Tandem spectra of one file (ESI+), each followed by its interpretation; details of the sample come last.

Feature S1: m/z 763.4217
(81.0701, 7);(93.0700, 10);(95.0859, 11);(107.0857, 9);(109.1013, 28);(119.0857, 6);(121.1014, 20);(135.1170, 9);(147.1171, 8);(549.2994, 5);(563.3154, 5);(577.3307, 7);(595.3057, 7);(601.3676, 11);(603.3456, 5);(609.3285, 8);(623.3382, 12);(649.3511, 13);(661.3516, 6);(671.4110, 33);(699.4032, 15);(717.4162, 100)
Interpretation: Mass differences fit CH2O2 to 717.4162, C6H10O5 to 601.3676. Low-mass fragments fit 147.1171 C11H15+, 135.1170 C10H15+, 121.1014 C9H13+, 119.0857 C9H11+, 109.1013 C8H13+, 107.0857 C8H11+, 95.0859 C7H11+, 93.0700 C7H9+, 81.0701 C6H9+. No formula scored well. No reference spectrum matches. Retention 848 s.

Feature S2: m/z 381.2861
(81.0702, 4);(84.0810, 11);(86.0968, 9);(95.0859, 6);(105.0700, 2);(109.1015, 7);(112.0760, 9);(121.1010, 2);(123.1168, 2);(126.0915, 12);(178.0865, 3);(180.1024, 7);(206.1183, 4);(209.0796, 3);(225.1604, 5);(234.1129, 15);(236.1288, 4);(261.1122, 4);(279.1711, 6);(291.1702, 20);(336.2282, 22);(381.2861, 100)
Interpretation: Mass differences fit C2H7N to 336.2282. Low-mass fragments fit 123.1168 C9H15+, 121.1010 C9H13+, 112.0760 C6H10NO+, 109.1015 C8H13+, 105.0700 C8H9+, 95.0859 C7H11+, 86.0968 C5H12N+, 84.0810 C5H10N+, 81.0702 C6H9+. Formula candidates: C20H37N4O3+ (80% of fragment height). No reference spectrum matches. Retention 851 s.

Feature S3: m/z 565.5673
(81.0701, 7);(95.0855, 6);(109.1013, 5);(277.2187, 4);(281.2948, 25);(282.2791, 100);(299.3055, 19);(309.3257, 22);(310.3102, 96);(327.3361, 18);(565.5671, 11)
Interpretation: [M+H]+ of C36H72N2O2; probably N-[2-(hexadecanoylamino)ethyl]octadecanamide, CCCCCCCCCCCCCCCCCC(=O)NCCNC(=O)CCCCCCCCCCCCCCC or a near isomer. Retention 857 s.
Peak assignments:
  m/z 81.0701 C6H9+
  m/z 95.0855 C7H11+
  m/z 109.1013 C8H13+
  m/z 281.2948 C18H37N2+
  m/z 282.2791 C18H36NO+
  m/z 299.3055 C18H39N2O+
  m/z 309.3257 C20H41N2+
  m/z 310.3102 C20H40NO+
  m/z 327.3361 C20H43N2O+
  m/z 565.5671 precursor
Structure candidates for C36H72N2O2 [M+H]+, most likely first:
  N-[2-(hexadecanoylamino)ethyl]octadecanamide, CCCCCCCCCCCCCCCCCC(=O)NCCNC(=O)CCCCCCCCCCCCCCC, p=0.72
  something else, p=0.28

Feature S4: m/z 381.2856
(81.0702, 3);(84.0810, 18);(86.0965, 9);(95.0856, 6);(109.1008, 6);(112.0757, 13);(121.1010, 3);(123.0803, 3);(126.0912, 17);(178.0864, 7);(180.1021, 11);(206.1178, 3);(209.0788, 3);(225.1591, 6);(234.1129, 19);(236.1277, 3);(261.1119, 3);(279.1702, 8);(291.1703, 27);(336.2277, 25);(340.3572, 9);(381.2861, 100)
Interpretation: Best ion formula, uncertain: C20H37N4O3+. This scan alone may not settle the call. Retention 860 s.
Peak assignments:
  m/z 81.0702 C6H9+
  m/z 84.0810 C5H10N+
  m/z 86.0965 C5H12N+
  m/z 95.0856 C7H11+
  m/z 109.1008 C8H13+
  m/z 112.0757 C6H10NO+
  m/z 121.1010 C9H13+
  m/z 123.0803 C8H11O+
  m/z 126.0912 C7H12NO+
  m/z 178.0864 C10H12NO2+
  m/z 180.1021 C10H14NO2+
  m/z 206.1178 C12H16NO2+
  m/z 209.0788 C9H11N3O3+•
  m/z 225.1591 C12H21N2O2+
  m/z 236.1277 C13H18NO3+
  m/z 279.1702 C15H23N2O3+
  m/z 336.2277 C18H30N3O3+ loss of C2H7N
  m/z 381.2861 precursor
Structure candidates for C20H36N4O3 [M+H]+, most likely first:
  CCCCN1C(=O)C(CC(=O)NCCCN(C)C)CC(C(=O)N(C)C)=C1C, p=0.37
  something else, p=0.63

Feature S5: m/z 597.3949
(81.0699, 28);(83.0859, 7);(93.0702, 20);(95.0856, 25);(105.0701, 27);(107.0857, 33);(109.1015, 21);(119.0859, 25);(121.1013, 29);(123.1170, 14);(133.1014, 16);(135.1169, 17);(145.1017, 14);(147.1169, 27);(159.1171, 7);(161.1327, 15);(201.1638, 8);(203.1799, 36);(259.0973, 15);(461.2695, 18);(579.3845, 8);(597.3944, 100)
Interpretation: Best ion formula, uncertain: C40H53O4+. Retention 861 s.
Peak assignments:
  m/z 81.0699 C6H9+
  m/z 83.0859 C6H11+
  m/z 93.0702 C7H9+
  m/z 95.0856 C7H11+
  m/z 105.0701 C8H9+
  m/z 107.0857 C8H11+
  m/z 109.1015 C8H13+
  m/z 119.0859 C9H11+
  m/z 121.1013 C9H13+
  m/z 123.1170 C9H15+
  m/z 133.1014 C10H13+
  m/z 135.1169 C10H15+
  m/z 145.1017 C11H13+
  m/z 147.1169 C11H15+
  m/z 159.1171 C12H15+
  m/z 161.1327 C12H17+
  m/z 201.1638 C15H21+
  m/z 203.1799 C15H23+
  m/z 259.0973 C15H15O4+
  m/z 461.2695 C30H37O4+
  m/z 579.3845 C40H51O3+ loss of H2O
  m/z 597.3944 precursor

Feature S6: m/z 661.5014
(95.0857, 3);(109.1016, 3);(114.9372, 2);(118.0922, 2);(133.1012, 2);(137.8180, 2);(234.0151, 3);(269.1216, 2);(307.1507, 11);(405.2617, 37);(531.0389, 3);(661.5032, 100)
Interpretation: Low-mass fragments fit 133.1012 C10H13+, 109.1016 C8H13+, 95.0857 C7H11+. No formula scored well. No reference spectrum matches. Retention 862 s.

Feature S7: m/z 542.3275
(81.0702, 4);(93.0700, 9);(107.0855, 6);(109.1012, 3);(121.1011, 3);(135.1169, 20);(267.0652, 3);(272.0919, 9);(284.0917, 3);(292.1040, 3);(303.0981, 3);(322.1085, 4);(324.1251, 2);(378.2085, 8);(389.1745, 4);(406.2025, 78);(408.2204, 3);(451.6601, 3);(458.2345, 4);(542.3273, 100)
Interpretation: Low-mass fragments fit 135.1169 C10H15+, 107.0855 C8H11+, 93.0700 C7H9+, 81.0702 C6H9+. Formula candidates: C35H44NO4+ (84% of fragment height); C32H45FNO5+ (87% of fragment height). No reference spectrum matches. Retention 863 s.

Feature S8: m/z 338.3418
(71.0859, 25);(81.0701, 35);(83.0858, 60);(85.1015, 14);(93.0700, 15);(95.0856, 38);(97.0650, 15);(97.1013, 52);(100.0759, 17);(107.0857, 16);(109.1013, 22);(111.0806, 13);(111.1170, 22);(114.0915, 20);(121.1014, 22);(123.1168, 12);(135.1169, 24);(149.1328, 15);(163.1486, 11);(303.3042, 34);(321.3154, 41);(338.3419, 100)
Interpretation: Ion C22H44NO+, likely [M+H]+ of C22H43NO; structure open. Retention 864 s.
Peak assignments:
  m/z 71.0859 C5H11+
  m/z 81.0701 C6H9+
  m/z 83.0858 C6H11+
  m/z 85.1015 C6H13+
  m/z 93.0700 C7H9+
  m/z 95.0856 C7H11+
  m/z 97.0650 C6H9O+
  m/z 97.1013 C7H13+
  m/z 100.0759 C5H10NO+
  m/z 107.0857 C8H11+
  m/z 109.1013 C8H13+
  m/z 111.0806 C7H11O+
  m/z 111.1170 C8H15+
  m/z 114.0915 C6H12NO+
  m/z 121.1014 C9H13+
  m/z 123.1168 C9H15+
  m/z 135.1169 C10H15+
  m/z 149.1328 C11H17+
  m/z 163.1486 C12H19+
  m/z 303.3042 C22H39+ loss of H2O + NH3
  m/z 321.3154 C22H41O+ loss of NH3
  m/z 338.3419 precursor

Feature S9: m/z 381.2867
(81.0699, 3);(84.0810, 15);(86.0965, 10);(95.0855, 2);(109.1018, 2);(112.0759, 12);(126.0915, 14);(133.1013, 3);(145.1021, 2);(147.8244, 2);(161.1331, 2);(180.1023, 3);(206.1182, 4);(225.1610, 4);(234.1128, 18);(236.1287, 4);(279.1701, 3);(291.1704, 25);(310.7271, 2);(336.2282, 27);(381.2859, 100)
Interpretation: [M+H]+ of C20H36N4O3; best candidate, uncertain: CCCCN1C(=O)C(CC(=O)NCCCN(C)C)CC(C(=O)N(C)C)=C1C. This scan alone may not settle the call. Retention 866 s.
Peak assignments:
  m/z 81.0699 C6H9+
  m/z 84.0810 C5H10N+
  m/z 86.0965 C5H12N+
  m/z 95.0855 C7H11+
  m/z 109.1018 C8H13+
  m/z 112.0759 C6H10NO+
  m/z 126.0915 C7H12NO+
  m/z 133.1013 C10H13+
  m/z 145.1021 C11H13+
  m/z 161.1331 C12H17+
  m/z 180.1023 C10H14NO2+
  m/z 206.1182 C12H16NO2+
  m/z 225.1610 C12H21N2O2+
  m/z 236.1287 C13H18NO3+
  m/z 279.1701 C15H23N2O3+
  m/z 336.2282 C18H30N3O3+ loss of C2H7N
  m/z 381.2859 precursor
Structure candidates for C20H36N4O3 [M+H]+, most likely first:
  CCCCN1C(=O)C(CC(=O)NCCCN(C)C)CC(C(=O)N(C)C)=C1C, p=0.53
  something else, p=0.47

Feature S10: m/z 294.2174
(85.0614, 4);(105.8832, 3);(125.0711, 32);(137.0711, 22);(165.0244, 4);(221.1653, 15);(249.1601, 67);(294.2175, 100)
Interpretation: Mass differences fit C2H7N to 249.1601. Formula candidates: C16H28N3O2+ (79% of fragment height). If right, neutral C16H27N3O2, [M+H]+. Under C16H28N3O2+: assigned ions: 249.1601 C14H21N2O2+, 221.1653 C13H21N2O+, 137.0711 C7H9N2O+, 125.0711 C6H9N2O+. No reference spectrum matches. Retention 867 s.

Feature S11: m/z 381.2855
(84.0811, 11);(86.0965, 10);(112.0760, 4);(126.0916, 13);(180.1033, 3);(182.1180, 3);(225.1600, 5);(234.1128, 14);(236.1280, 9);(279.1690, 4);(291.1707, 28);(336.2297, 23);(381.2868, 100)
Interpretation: Best ion formula, uncertain: C20H37N4O3+. This scan alone may not settle the call. Retention 868 s.
Peak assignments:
  m/z 84.0811 C5H10N+
  m/z 86.0965 C5H12N+
  m/z 112.0760 C6H10NO+
  m/z 126.0916 C7H12NO+
  m/z 180.1033 C10H14NO2+
  m/z 182.1180 C10H16NO2+
  m/z 225.1600 C12H21N2O2+
  m/z 236.1280 C13H18NO3+
  m/z 336.2297 C18H30N3O3+ loss of C2H7N
  m/z 381.2868 precursor

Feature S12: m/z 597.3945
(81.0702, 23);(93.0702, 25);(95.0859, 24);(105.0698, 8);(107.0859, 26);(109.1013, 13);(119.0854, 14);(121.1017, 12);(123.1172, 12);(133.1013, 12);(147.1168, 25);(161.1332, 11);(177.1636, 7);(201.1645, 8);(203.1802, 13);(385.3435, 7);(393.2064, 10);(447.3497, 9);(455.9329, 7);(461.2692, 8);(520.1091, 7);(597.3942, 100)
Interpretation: Best ion formula, uncertain: C40H53O4+. This scan alone may not settle the call. Retention 870 s.
Peak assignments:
  m/z 81.0702 C6H9+
  m/z 93.0702 C7H9+
  m/z 95.0859 C7H11+
  m/z 105.0698 C8H9+
  m/z 107.0859 C8H11+
  m/z 109.1013 C8H13+
  m/z 119.0854 C9H11+
  m/z 121.1017 C9H13+
  m/z 123.1172 C9H15+
  m/z 133.1013 C10H13+
  m/z 147.1168 C11H15+
  m/z 161.1332 C12H17+
  m/z 177.1636 C13H21+
  m/z 201.1645 C15H21+
  m/z 203.1802 C15H23+
  m/z 393.2064 C25H29O4+
  m/z 447.3497 C28H47O4+
  m/z 461.2692 C30H37O4+
  m/z 597.3942 precursor

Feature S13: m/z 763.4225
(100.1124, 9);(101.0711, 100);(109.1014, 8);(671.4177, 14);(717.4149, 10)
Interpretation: Low-mass fragments fit 109.1014 C8H13+, 101.0711 C4H9N2O+, 100.1124 C6H14N+. No formula scored well. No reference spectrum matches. Retention 872 s.

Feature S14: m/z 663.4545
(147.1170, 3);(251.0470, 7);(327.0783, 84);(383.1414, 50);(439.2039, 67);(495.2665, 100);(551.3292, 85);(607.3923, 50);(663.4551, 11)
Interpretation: Mass differences fit C4H8 to 607.3923. Formula candidates: C42H64O4P+ (94% of fragment height). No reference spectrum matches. Retention 873 s.

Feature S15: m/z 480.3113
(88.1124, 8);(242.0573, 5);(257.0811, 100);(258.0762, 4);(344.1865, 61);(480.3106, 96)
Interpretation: Formula candidates: C30H42NO4+ (82% of fragment height). Under C30H42NO4+: main product ions: 344.1865 C20H26NO4+, 257.0811 C15H13O4+, 88.1124 C5H14N+. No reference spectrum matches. Retention 874 s.

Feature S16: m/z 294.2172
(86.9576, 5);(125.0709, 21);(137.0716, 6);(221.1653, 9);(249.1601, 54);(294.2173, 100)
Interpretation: Mass differences fit C2H7N to 249.1601. Formula candidates: C16H28N3O2+ (88% of fragment height). Under C16H28N3O2+: peaks explained: 249.1601 C14H21N2O2+, 221.1653 C13H21N2O+, 137.0716 C7H9N2O+, 125.0709 C6H9N2O+. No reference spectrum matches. Retention 877 s.

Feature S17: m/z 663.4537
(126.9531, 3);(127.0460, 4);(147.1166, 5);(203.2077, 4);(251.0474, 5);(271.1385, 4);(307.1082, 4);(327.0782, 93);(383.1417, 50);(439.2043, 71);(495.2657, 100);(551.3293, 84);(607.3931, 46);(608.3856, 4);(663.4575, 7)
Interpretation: Mass differences fit C4H8 to 607.3931. Formula candidates: C42H64O4P+ (85% of fragment height). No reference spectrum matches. Retention 882 s.

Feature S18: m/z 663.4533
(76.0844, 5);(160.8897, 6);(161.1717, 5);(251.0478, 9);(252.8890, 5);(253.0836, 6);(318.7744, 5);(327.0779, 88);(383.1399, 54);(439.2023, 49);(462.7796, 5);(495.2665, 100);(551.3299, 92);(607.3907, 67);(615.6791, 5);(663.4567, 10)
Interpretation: Mass differences fit C4H8 to 607.3907. Formula candidates: C42H64O4P+ (75% of fragment height); C44H59N2O3+ (71% of fragment height). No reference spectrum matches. Retention 883 s.

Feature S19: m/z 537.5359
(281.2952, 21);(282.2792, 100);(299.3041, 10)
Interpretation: [M+H]+ of C34H68N2O2; probably N-[2-(hexadecanoylamino)ethyl]hexadecanamide, CCCCCCCCCCCCCCCC(=O)NCCNC(=O)CCCCCCCCCCCCCCC or a near isomer. Retention 888 s.
Peak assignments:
  m/z 281.2952 C18H37N2+
  m/z 282.2792 C18H36NO+
Structure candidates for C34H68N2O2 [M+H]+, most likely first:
  N-[2-(hexadecanoylamino)ethyl]hexadecanamide, CCCCCCCCCCCCCCCC(=O)NCCNC(=O)CCCCCCCCCCCCCCC, p=0.73
  2-hexyl-N-[2-(2-hexyldecanoylamino)ethyl]decanamide, CCCCCCCCC(CCCCCC)C(=O)NCCNC(=O)C(CCCCCC)CCCCCCCC, p=0.04
  something else, p=0.23

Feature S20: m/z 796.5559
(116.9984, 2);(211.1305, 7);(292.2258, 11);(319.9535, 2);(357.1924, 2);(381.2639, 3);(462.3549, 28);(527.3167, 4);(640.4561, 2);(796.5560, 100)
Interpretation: Tentatively Rhizoleucinoside, CCCCCCCC(CC(=O)NC(CO)CC(C)C)OC(=O)CC(CCCCCCC)OC(=O)CC(CCCCCCC)OC1OC(C)C(O)C(O)C1O or a related isomer (C42H79NO11, [M+Na]+). Retention 892 s.
Peak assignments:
  m/z 211.1305 C10H20NaO3+
  m/z 292.2258 C16H31NNaO2+
  m/z 357.1924 C18H29O7+
  m/z 462.3549 C26H49NNaO4+
  m/z 640.4561 C39H62NO6+
  m/z 796.5560 precursor
Structure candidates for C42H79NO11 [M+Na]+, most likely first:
  Rhizoleucinoside, CCCCCCCC(CC(=O)NC(CO)CC(C)C)OC(=O)CC(CCCCCCC)OC(=O)CC(CCCCCCC)OC1OC(C)C(O)C(O)C1O, p=0.67
  something else, p=0.33

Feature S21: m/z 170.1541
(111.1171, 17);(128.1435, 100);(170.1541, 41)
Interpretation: Ion C10H20NO+, likely [M+H]+ of C10H19NO; structure open. Retention 900 s.
Peak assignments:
  m/z 111.1171 C8H15+ loss of C2H5NO
  m/z 128.1435 C8H18N+ loss of C2H2O
  m/z 170.1541 precursor
Structure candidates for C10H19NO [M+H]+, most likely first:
  1-(azonan-1-yl)ethanone, CC(=O)N1CCCCCCCC1, p=0.12
  something else, p=0.88

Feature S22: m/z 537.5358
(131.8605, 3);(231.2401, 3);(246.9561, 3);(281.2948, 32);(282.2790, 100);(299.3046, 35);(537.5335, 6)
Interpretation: [M+H]+ of C34H68N2O2; probably N-[2-(hexadecanoylamino)ethyl]hexadecanamide, CCCCCCCCCCCCCCCC(=O)NCCNC(=O)CCCCCCCCCCCCCCC or a near isomer. Retention 905 s.
Peak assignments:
  m/z 281.2948 C18H37N2+
  m/z 282.2790 C18H36NO+
  m/z 299.3046 C18H39N2O+
  m/z 537.5335 precursor
Structure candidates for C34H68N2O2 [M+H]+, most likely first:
  N-[2-(hexadecanoylamino)ethyl]hexadecanamide, CCCCCCCCCCCCCCCC(=O)NCCNC(=O)CCCCCCCCCCCCCCC, p=0.72
  2-hexyl-N-[2-(2-hexyldecanoylamino)ethyl]decanamide, CCCCCCCCC(CCCCCC)C(=O)NCCNC(=O)C(CCCCCC)CCCCCCCC, p=0.04
  something else, p=0.24

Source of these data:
Species: Solanum lycopersicum
MS platform: Q Exactive
Method: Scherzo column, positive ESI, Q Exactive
Extract: moist swab (50% ethanol)
Material: Surface
Study: Tomato Endophyte Positive Mode
Accession: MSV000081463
